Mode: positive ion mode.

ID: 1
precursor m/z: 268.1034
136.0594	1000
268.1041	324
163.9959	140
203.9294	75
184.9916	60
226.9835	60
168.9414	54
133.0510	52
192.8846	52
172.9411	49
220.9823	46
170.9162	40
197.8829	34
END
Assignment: Best ion formula, uncertain: C10H14N5O4+. Confidence 0.68. tR 31 s.
Annotated peaks: 268.1041 C10H14N5O4+ precursor; 136.0594 C4H10NO4+; 133.0510 C6H5N4+

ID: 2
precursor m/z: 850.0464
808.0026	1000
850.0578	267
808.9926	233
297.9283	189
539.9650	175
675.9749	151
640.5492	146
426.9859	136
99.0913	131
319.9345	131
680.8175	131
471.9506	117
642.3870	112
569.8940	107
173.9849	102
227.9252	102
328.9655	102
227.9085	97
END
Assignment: Neutral losses: C3H6 to 808.0026. No confident formula. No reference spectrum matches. tR 33 s.

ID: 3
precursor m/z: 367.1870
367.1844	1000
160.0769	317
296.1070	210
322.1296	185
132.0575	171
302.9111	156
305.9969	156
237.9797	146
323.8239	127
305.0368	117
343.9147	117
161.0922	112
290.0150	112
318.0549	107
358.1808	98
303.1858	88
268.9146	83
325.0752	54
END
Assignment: The ion is C18H27N2O6+. A better scan would help confirm this. tR 40 s.

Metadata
Source: Citrus sinensis
Mass spectrometer: maXis 4G
Preparation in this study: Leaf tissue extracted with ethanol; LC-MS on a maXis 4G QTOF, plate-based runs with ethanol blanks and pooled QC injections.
Strain: Valencia orange
Extract: ethanol
Material: leaf
Project: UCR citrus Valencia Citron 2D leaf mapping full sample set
